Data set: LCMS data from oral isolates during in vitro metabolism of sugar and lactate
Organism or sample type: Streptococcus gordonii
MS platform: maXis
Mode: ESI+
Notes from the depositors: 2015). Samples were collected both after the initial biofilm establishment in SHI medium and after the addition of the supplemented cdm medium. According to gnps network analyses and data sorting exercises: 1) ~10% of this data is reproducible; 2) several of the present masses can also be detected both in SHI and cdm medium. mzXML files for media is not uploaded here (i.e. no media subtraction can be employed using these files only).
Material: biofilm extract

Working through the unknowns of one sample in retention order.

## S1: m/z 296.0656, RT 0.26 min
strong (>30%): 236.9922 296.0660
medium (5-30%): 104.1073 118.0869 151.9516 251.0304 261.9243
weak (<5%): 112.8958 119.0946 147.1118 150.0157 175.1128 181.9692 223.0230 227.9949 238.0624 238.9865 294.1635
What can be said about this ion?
Neutral losses: C3H9N to 236.9922. Low-mass fragments fit 118.0869 C5H12NO2+, 104.1073 C5H14NO+.

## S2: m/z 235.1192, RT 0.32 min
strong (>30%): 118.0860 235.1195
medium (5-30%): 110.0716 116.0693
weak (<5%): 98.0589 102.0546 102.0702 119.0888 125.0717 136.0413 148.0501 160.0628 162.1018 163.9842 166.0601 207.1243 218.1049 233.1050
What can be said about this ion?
Tentatively Cyclo(his-pro), O=C1C(Cc2cnc[nH]2)N=C(O)C2CCCN12 (C11H14N4O2, [M+H]+).
Annotated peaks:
- 98.0589 = C5H8NO+
- 102.0546 = C4H8NO2+
- 110.0716 = C5H8N3+
- 116.0693 = C5H10NO2+
- 118.0860 = C5H12NO2+
- 125.0717 = C6H9N2O+
- 148.0501 = C7H6N3O+ (loss of C4H9NO)
- 162.1018 = C9H12N3+ (loss of C2H3NO2)
- 166.0601 = C7H8N3O2+ (loss of C4H7N)
- 207.1243 = C10H15N4O+ (loss of CO)
- 235.1195 = C11H15N4O2+ precursor
Chance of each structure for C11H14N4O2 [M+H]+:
- Cyclo(his-pro), O=C1C(Cc2cnc[nH]2)N=C(O)C2CCCN12, p=61%
- not listed, p=39%

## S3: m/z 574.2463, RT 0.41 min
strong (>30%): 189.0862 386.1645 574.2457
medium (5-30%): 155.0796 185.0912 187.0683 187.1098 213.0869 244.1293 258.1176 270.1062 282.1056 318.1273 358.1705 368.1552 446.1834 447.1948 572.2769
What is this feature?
No confident match or formula.

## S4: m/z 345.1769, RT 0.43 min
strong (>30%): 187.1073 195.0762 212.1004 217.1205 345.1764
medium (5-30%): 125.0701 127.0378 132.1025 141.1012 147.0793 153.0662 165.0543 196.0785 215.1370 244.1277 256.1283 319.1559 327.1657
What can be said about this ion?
Neutral losses: H2O to 327.1657.

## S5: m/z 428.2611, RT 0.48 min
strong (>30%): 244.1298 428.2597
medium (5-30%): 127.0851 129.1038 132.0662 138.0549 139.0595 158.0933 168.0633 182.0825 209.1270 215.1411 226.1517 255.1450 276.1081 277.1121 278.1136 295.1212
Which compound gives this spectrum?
Low-mass fragments fit 129.1038 C6H13N2O+.

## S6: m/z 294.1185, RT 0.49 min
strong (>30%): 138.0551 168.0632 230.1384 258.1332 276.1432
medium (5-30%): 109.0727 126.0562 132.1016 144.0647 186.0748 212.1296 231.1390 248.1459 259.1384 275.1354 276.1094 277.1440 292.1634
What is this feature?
C11H20NO8+; most likely C11H19NO8 as [M+H]+. No structure assigned.

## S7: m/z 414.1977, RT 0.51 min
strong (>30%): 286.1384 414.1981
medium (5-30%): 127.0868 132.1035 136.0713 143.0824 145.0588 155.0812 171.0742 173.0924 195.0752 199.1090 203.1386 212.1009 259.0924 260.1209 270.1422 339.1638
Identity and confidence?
Neutral losses: C2H5NO2 to 339.1638. Low-mass fragments fit 145.0588 C5H9N2O3+, 132.1035 C6H14NO2+.

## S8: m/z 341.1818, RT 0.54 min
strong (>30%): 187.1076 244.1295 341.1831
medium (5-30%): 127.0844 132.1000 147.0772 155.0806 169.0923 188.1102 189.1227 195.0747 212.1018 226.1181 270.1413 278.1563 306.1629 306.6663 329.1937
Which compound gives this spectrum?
C15H25N4O5+; most likely C15H24N4O5 as [M+H]+. No structure assigned.
Annotated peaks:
- 127.0844 = C6H11N2O+
- 147.0772 = C5H11N2O3+
- 155.0806 = C7H11N2O2+
- 187.1076 = C8H15N2O3+
- 189.1227 = C8H17N2O3+
- 195.0747 = C9H11N2O3+
- 212.1018 = C9H14N3O3+
- 226.1181 = C10H16N3O3+
- 244.1295 = C10H18N3O4+ (loss of C5H7NO)
- 270.1413 = C12H20N3O4+ (loss of C3H5NO)
- 341.1831 = C15H25N4O5+ precursor
Chance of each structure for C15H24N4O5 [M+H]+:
- CC(NC(=O)C1CCCN1C(=O)CNC(=O)C1CCCN1)C(=O)O, p=44%
- CC(NC(=O)CNC(=O)C1CCCN1)C(=O)N1CCCC1C(=O)O (in silico), p=3%
- not listed, p=53%
